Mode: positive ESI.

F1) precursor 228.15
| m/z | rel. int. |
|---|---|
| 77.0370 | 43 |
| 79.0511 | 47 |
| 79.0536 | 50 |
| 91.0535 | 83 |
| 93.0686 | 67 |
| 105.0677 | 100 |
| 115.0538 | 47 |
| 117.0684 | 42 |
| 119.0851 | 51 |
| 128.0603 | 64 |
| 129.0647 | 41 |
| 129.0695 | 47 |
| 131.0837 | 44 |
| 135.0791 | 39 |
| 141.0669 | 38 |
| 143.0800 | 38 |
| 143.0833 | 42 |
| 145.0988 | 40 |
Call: Unassigned. Observed at 854 s.

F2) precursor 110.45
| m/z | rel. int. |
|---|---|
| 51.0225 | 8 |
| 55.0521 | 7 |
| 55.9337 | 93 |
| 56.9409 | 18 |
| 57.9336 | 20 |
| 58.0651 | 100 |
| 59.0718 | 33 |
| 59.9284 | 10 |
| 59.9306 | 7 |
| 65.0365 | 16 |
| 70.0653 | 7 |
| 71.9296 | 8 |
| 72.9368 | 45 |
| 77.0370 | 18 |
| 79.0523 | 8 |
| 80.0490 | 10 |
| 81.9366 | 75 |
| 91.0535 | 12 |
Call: Unassigned. Observed at 854 s.

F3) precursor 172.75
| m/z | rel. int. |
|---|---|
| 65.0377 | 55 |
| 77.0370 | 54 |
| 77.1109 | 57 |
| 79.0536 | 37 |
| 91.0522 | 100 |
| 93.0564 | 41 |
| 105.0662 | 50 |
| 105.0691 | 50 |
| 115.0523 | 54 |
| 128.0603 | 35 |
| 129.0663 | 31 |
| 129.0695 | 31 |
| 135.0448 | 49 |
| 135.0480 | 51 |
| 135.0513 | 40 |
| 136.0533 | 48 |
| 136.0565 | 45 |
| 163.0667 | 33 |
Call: No annotation. Observed at 854 s.

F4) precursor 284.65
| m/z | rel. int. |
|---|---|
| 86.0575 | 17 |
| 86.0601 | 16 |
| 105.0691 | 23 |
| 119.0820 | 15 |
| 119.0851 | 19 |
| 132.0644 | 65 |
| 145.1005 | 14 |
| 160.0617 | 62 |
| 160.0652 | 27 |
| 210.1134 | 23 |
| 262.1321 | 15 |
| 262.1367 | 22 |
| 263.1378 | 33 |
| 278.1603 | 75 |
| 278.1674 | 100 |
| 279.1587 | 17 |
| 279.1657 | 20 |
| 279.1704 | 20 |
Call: No confident match or formula. Observed at 855 s.

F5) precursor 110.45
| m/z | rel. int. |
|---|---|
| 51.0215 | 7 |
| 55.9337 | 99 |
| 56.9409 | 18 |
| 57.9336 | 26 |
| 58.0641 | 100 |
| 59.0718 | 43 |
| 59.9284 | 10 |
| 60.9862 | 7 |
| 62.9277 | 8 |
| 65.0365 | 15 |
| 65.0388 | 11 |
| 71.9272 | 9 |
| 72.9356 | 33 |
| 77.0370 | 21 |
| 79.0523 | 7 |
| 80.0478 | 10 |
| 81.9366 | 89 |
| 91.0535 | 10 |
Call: No confident match or formula. Observed at 855 s.

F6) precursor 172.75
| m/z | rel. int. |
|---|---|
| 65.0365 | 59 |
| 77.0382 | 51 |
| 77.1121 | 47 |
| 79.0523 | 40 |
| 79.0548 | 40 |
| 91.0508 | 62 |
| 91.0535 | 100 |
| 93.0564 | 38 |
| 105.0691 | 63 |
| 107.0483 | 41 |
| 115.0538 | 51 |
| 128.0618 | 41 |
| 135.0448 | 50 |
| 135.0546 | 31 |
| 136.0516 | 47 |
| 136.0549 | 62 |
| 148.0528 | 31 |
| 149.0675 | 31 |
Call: No annotation. Observed at 855 s.

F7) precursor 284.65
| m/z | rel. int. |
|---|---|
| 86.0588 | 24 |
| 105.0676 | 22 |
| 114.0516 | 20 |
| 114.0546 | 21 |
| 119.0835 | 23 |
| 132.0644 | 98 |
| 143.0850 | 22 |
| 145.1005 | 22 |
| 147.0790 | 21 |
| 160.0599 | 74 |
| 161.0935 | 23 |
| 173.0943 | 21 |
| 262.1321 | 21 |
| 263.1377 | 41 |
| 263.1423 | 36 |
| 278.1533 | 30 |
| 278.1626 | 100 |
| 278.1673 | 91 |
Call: No annotation. Observed at 855 s.

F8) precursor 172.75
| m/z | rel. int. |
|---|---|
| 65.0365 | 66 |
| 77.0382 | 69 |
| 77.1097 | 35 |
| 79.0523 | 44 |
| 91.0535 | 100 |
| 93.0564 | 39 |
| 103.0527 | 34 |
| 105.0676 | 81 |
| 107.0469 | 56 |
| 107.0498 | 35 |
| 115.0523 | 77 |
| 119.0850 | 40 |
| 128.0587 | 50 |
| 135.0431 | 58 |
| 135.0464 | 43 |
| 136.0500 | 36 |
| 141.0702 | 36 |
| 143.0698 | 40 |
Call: Unknown. Observed at 856 s.

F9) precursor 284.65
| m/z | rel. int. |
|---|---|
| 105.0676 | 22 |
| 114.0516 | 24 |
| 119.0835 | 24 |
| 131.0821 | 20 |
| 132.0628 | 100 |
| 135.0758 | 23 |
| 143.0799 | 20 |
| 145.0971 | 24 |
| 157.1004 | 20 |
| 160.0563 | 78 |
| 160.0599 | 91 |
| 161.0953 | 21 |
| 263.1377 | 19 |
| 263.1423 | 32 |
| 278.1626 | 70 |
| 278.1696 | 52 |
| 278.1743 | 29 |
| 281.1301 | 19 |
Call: Not annotated. Observed at 856 s.

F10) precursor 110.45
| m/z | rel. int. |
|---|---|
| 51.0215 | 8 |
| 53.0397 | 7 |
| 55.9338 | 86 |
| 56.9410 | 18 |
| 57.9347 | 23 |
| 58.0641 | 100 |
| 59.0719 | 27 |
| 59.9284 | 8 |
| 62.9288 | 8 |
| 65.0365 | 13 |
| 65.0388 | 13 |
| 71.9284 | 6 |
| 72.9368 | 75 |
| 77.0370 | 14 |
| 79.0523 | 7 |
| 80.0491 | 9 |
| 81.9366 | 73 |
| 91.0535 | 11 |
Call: Unknown. Observed at 856 s.

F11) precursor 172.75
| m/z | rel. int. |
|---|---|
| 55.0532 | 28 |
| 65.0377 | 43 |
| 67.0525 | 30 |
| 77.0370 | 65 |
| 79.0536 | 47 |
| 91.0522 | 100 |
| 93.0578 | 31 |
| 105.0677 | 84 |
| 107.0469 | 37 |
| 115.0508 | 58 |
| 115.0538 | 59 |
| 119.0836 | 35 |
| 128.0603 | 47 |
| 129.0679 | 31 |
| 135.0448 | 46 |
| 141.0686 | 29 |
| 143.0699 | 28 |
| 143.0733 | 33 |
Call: Unassigned. Observed at 856 s.

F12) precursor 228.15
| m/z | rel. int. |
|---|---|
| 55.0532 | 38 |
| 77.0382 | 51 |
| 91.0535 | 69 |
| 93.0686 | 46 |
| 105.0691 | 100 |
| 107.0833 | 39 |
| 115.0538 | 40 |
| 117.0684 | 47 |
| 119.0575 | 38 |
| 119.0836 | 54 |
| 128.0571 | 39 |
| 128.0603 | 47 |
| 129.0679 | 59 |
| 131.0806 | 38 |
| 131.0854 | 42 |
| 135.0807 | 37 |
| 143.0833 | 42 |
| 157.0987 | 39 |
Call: Small ions: 77.0382 C6H5+. Observed at 857 s.

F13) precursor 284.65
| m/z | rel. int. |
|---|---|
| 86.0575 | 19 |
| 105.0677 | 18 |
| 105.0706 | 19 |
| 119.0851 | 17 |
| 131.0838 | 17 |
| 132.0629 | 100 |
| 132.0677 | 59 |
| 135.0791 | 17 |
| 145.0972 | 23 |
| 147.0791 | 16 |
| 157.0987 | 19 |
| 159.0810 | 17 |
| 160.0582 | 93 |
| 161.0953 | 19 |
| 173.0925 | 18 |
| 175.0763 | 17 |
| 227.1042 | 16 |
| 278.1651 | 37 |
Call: No confident match or formula. Observed at 857 s.

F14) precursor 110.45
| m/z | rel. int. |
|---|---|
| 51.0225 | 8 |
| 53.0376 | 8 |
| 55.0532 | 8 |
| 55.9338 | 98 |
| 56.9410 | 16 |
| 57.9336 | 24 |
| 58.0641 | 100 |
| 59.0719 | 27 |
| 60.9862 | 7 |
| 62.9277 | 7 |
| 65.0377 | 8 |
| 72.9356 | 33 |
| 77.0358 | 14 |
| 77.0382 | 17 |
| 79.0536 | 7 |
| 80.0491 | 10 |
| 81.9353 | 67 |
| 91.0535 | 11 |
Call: No annotation. Observed at 857 s.

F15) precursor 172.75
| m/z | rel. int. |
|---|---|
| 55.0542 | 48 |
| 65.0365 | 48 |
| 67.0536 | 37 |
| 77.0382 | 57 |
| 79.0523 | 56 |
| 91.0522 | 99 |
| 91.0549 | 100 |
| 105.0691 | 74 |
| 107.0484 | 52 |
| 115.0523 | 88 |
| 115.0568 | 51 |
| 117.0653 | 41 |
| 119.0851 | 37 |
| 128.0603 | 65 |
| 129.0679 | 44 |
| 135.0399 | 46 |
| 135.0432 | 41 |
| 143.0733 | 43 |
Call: Not annotated. Observed at 857 s.

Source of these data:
Organism listed for the study: Water
Material: drinking water passive sampler extract
Method: in-house method, reversed-phase LC-HRMS
